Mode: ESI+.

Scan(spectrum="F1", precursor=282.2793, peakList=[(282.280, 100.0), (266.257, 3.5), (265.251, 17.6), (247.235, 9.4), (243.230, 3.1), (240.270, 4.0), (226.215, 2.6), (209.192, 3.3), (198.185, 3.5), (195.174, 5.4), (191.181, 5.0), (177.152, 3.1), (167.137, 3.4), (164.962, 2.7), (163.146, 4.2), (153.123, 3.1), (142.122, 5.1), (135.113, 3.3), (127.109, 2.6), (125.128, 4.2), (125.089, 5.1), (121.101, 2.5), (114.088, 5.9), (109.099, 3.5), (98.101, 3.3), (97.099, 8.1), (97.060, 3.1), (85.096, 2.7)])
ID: A weak lead: FA 18:1 amide, C18H35NO, [M+H]+. Retention time: 5.2 min.

Scan(spectrum="F2", precursor=577.4050, peakList=[(575.412, 40.9), (574.397, 3.8), (416.360, 3.7), (415.352, 8.2, "C28H47O2+"), (415.313, 3.1), (399.354, 10.6), (398.350, 29.7), (397.347, 100.0, "C28H45O+"), (366.135, 4.7), (337.106, 15.5), (283.177, 3.7), (261.112, 4.1, "C15H17O4+"), (205.150, 3.1)])
ID: Best ion formula, uncertain: C34H57O7+. This scan alone may not settle the call. Retention time: 5.1 min.
Possible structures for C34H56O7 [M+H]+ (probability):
CC1CCC2(CC3CC4C5CCC6CC(OC7OC(CO)C(O)C(O)C7O)CCC6(C)C5CCC4(C)C3C2C)OC1 16%
CC(C)C(C)CCC(C)C1CCC2C3CC=C4CC(OC5OC(CO)C(O)C(O)C5O)CCC4(C)C3C(=O)CC12C 10%
none of these 74%

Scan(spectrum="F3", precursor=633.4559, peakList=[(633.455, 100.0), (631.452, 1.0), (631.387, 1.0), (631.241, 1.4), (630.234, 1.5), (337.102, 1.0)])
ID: Best ion formula, uncertain: C32H66NaO10+. Another ion of the same compound would help confirm this. Retention time: 5.0 min.

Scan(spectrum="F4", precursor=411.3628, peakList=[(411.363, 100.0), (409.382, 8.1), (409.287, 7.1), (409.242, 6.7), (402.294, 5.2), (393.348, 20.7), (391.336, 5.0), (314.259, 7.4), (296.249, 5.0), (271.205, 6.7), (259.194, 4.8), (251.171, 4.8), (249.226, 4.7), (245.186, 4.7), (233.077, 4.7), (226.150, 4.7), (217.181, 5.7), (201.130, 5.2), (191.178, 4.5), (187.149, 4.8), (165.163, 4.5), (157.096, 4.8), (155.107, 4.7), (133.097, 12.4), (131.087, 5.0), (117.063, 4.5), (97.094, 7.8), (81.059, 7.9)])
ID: Best ion formula, uncertain: C29H47O+. Retention time: 5.3 min.

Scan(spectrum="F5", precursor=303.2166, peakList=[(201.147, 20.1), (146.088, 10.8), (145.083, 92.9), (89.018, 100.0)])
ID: Ion formula C16H31O5+; adduct and structure open. This scan alone may not settle the call. Some main peaks are unassigned, so the spectrum may be mixed. Retention time: 4.9 min.

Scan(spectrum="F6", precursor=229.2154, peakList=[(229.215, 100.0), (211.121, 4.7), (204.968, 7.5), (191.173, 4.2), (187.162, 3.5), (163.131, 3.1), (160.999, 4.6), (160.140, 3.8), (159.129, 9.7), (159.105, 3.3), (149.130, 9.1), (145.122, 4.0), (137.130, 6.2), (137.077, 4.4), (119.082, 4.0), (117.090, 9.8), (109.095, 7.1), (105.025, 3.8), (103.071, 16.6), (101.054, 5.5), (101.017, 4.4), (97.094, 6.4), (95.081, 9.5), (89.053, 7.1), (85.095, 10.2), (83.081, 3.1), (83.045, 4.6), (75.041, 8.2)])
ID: Ion formula C14H29O2+; adduct and structure open. This scan alone may not settle the call. Retention time: 5.1 min.

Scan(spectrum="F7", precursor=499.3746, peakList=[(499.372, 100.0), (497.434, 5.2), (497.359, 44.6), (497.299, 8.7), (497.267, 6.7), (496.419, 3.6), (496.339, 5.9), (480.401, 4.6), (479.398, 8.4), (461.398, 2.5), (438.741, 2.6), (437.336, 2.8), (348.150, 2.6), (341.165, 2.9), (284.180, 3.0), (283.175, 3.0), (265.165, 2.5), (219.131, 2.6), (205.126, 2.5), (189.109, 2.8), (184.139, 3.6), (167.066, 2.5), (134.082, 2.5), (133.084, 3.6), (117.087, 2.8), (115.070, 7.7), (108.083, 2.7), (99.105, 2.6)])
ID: Best ion formula, uncertain: C27H51N2O6+. The call may need more than this one scan. Retention time: 5.1 min.

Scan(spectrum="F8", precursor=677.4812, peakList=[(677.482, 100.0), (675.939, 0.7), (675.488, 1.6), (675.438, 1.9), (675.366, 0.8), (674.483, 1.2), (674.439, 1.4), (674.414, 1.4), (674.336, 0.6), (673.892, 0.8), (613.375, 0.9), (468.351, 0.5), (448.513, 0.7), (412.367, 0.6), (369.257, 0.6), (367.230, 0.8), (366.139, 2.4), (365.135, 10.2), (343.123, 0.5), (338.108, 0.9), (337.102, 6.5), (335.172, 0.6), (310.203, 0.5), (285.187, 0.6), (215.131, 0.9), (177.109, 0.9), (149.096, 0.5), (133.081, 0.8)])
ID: Best ion formula, uncertain: C34H70NaO11+. Another ion of the same compound would help confirm this. Retention time: 5.3 min.

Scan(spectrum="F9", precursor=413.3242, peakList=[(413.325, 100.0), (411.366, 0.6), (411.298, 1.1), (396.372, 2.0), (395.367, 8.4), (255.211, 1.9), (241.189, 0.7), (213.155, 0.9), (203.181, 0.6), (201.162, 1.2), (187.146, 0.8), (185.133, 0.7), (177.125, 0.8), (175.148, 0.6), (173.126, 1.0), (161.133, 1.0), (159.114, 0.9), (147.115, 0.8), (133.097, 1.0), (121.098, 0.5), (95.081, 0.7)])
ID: Best ion formula, uncertain: C22H46NaO5+. Another ion of the same compound would help confirm this. Retention time: 5.0 min.

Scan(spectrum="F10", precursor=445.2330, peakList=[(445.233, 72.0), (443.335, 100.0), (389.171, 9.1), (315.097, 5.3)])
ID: Best ion formula, uncertain: C20H39NaO7P+. Some main peaks are unassigned, so the spectrum may be mixed. Retention time: 4.9 min.

Scan(spectrum="F11", precursor=423.2511, peakList=[(423.252, 19.7, "precursor"), (367.189, 20.0, "C16H32O7P+ (C4H8 lost)"), (349.178, 9.6, "C16H30O6P+ (C4H10O lost)"), (311.125, 18.0, "C12H24O7P+"), (293.115, 19.3, "C12H22O6P+"), (255.062, 5.7, "C8H16O7P+"), (237.051, 35.2, "C8H14O6P+"), (198.999, 18.4, "C4H8O7P+"), (181.991, 3.5), (180.988, 100.0, "C4H6O6P+"), (162.977, 10.8, "C4H4O5P+"), (152.992, 7.9), (134.980, 4.2)])
ID: Likely dibutyl 2-dibutoxyphosphorylbutanedioate, CCCCOC(=O)CC(C(=O)OCCCC)P(=O)(OCCCC)OCCCC (C20H39O7P, [M+H]+). Retention time: 4.9 min.
Possible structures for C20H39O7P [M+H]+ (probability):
dibutyl 2-dibutoxyphosphorylbutanedioate, CCCCOC(=O)CC(C(=O)OCCCC)P(=O)(OCCCC)OCCCC 76%
none of these 24%

Scan(spectrum="F12", precursor=332.3314, peakList=[(332.331, 100.0, "precursor"), (318.207, 3.4), (312.295, 1.1), (303.158, 1.2), (302.179, 1.4), (301.158, 1.2), (270.149, 1.7), (241.276, 1.4), (240.267, 15.9, "C16H34N+ (C7H8 lost)"), (224.207, 1.7), (177.109, 1.6), (175.146, 2.0, "C13H19+"), (157.106, 1.4), (151.091, 1.9), (150.061, 3.0), (147.112, 1.4), (137.129, 1.9), (136.112, 1.7, "C9H14N+"), (91.049, 2.1)])
ID: Likely Benzyl-dimethyl-tetradecylammonium, CCCCCCCCCCCCCC[N+](C)(C)Cc1ccccc1 or a close isomer (C23H42N, [M]+). Class: Benzene and substituted derivatives. Retention time: 5.1 min.
Possible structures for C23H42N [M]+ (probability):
Benzyl-dimethyl-tetradecylammonium, CCCCCCCCCCCCCC[N+](C)(C)Cc1ccccc1 47%
benzyl-dodecyl-diethylazanium, CCCCCCCCCCCC[N+](CC)(CC)Cc1ccccc1 3%
none of these 50%

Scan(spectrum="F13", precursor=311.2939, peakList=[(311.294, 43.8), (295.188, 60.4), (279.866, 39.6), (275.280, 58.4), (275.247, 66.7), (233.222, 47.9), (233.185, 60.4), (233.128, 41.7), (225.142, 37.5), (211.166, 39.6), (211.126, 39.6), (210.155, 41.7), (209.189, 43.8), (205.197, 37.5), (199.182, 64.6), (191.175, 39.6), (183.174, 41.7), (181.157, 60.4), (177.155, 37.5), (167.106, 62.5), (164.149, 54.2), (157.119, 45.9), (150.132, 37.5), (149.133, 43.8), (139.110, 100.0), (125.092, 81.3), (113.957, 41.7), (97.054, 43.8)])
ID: Best ion formula, uncertain: C20H39O2+. Retention time: 5.1 min.

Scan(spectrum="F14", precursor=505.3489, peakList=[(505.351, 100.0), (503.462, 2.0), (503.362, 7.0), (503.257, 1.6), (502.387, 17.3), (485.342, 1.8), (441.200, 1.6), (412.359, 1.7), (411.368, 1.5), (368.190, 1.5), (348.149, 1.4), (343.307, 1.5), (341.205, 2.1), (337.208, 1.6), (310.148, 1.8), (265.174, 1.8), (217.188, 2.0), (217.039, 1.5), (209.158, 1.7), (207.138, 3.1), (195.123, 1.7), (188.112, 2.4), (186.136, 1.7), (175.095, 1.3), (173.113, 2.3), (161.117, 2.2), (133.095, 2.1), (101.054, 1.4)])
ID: Best ion formula, uncertain: C28H50NaO6+. Another ion of the same compound would help confirm this. Retention time: 5.2 min.

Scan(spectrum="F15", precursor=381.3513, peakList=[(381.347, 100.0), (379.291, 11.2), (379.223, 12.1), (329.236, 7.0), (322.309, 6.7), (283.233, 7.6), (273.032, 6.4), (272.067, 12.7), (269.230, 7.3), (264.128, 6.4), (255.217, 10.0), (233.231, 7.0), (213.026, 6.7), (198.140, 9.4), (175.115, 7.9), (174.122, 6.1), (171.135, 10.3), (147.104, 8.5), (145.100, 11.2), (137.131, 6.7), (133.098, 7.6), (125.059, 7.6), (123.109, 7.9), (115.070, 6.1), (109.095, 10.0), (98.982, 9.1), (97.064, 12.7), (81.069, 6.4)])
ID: Best ion formula, uncertain: C28H45+. This scan alone may not settle the call. Retention time: 5.1 min.

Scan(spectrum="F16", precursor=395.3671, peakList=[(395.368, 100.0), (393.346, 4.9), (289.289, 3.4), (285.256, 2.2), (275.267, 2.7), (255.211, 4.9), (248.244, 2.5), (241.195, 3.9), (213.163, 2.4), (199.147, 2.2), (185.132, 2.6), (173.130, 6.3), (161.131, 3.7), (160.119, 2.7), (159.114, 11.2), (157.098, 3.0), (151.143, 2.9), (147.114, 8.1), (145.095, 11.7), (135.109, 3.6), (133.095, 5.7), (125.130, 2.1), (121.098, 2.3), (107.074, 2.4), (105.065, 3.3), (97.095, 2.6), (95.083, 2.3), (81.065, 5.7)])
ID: Best ion formula, uncertain: C29H47+. This scan alone may not settle the call. Retention time: 5.1 min.

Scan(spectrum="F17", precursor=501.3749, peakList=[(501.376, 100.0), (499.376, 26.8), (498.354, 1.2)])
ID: Best ion formula, uncertain: C26H54NaO7+. Another ion of the same compound would help confirm this. Retention time: 5.1 min.

Scan(spectrum="F18", precursor=845.4944, peakList=[(843.507, 3.3), (425.258, 3.2), (424.255, 24.5), (423.252, 100.0), (367.187, 17.8), (349.178, 10.9), (311.124, 11.0), (293.115, 12.5), (237.051, 17.5, "C8H14O6P+"), (198.998, 4.4, "C4H8O7P+"), (180.988, 28.6, "C4H6O6P+")])
ID: Best ion formula, uncertain: C40H79O14P2+. Retention time: 4.9 min.

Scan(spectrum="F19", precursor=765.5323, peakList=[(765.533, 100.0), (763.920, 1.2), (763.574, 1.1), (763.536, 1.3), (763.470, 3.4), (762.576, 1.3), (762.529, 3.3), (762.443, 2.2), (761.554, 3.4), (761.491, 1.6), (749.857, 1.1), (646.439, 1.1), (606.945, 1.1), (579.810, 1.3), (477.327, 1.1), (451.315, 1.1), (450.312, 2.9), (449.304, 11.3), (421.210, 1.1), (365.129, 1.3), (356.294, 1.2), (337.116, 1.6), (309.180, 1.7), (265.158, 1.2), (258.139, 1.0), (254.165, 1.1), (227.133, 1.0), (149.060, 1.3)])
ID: Best ion formula, uncertain: C38H78NaO13+. Another ion of the same compound would help confirm this. Retention time: 5.2 min.

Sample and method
Species: Homo sapiens
MS platform: maXis
Study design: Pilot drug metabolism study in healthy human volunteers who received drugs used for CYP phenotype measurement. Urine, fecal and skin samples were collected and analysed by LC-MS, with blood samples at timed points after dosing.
This injection: clinical group: healthy; material: skin
Dataset: DrugMetabolism
Keywords: fecal, urine, skin, healthy subjects, drug metabolism
